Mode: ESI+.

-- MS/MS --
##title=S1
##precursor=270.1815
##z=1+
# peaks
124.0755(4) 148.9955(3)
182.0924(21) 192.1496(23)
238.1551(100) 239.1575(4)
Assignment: Ion formula probably C13H24N3O3+. A better scan would help confirm this. Elutes at 3.0 min.
Peak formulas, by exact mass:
  238.1551 = C12H20N3O2+ loss of CH4O
  192.1496 = C11H18N3+ loss of C2H6O3
  182.0924 = C8H12N3O2+ loss of C5H12O
  124.0755 = C7H10NO+

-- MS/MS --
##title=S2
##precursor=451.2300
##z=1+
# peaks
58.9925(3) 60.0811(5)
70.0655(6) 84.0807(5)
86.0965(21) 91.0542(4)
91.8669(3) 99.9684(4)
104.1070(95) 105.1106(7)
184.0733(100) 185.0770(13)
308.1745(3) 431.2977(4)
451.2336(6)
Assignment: By mass alone: 104.1070 C5H14NO+, 86.0965 C5H12N+, 84.0807 C5H10N+, 70.0655 C4H8N+. Elutes at 3.2 min.

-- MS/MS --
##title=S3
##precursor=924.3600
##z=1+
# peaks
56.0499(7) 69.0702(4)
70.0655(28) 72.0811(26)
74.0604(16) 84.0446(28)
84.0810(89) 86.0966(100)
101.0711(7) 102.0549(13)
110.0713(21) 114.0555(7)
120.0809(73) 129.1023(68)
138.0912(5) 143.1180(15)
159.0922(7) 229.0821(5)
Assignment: By mass alone: 159.0922 C10H11N2+, 143.1180 C7H15N2O+, 129.1023 C6H13N2O+, 120.0809 C8H10N+, 114.0555 C5H8NO2+, 110.0713 C5H8N3+, 102.0549 C4H8NO2+, 101.0711 C4H9N2O+, 86.0966 C5H12N+, 84.0810 C5H10N+, 84.0446 C4H6NO+, 74.0604 C3H8NO+, 72.0811 C4H10N+, 70.0655 C4H8N+, 56.0499 C3H6N+. Elutes at 4.2 min.

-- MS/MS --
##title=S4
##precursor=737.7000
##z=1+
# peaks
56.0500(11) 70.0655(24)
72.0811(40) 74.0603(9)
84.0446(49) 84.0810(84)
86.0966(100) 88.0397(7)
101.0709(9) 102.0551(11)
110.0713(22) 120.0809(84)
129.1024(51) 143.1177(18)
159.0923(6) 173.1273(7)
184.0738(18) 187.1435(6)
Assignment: By mass alone: 159.0923 C10H11N2+, 143.1177 C7H15N2O+, 129.1024 C6H13N2O+, 120.0809 C8H10N+, 110.0713 C5H8N3+, 102.0551 C4H8NO2+, 101.0709 C4H9N2O+, 88.0397 C3H6NO2+, 86.0966 C5H12N+, 84.0810 C5H10N+, 84.0446 C4H6NO+, 74.0603 C3H8NO+, 72.0811 C4H10N+, 70.0655 C4H8N+, 56.0500 C3H6N+. Elutes at 4.3 min.

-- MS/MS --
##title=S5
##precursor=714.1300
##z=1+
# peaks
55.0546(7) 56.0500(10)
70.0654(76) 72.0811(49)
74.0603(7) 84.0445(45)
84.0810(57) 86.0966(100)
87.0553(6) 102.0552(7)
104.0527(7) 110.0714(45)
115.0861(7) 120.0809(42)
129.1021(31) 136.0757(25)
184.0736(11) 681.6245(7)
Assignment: By mass alone: 136.0757 C8H10NO+, 129.1021 C6H13N2O+, 120.0809 C8H10N+, 115.0861 C5H11N2O+, 110.0714 C5H8N3+, 102.0552 C4H8NO2+, 87.0553 C3H7N2O+, 86.0966 C5H12N+, 84.0810 C5H10N+, 84.0445 C4H6NO+, 74.0603 C3H8NO+, 72.0811 C4H10N+, 70.0654 C4H8N+, 56.0500 C3H6N+, 55.0546 C4H7+. Elutes at 4.6 min.

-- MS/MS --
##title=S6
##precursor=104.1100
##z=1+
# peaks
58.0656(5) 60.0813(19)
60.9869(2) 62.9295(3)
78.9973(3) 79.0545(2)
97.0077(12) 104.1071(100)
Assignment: No annotation. Elutes at 4.9 min.

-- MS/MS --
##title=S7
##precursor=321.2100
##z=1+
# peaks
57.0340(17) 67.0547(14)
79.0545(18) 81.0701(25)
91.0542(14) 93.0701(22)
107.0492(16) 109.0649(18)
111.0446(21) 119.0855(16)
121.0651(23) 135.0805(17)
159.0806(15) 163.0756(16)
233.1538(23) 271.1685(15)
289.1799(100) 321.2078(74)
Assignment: By mass alone: 121.0651 C8H9O+, 119.0855 C9H11+, 111.0446 C6H7O2+, 109.0649 C7H9O+, 107.0492 C7H7O+, 93.0701 C7H9+, 91.0542 C7H7+, 81.0701 C6H9+, 79.0545 C6H7+, 67.0547 C5H7+, 57.0340 C3H5O+. Elutes at 5.8 min.

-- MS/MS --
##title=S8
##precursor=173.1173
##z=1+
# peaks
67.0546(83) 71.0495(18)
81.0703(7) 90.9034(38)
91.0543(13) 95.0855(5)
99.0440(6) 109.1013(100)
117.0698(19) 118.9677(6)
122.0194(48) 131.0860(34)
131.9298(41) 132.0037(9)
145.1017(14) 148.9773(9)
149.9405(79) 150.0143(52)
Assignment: Likely formula C9H16O3 ([M+H]+, ion C9H17O3+). Elutes at 5.8 min.

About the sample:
Species: Mus musculus
Acquired on: Q Exactive
Preparation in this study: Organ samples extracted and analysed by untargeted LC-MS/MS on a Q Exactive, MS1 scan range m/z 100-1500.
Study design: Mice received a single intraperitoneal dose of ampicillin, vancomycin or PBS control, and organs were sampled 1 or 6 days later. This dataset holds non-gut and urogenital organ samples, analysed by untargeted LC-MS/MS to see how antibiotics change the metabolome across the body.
Sex: female
Data set: ABX 3D Mouse Plates 22-28
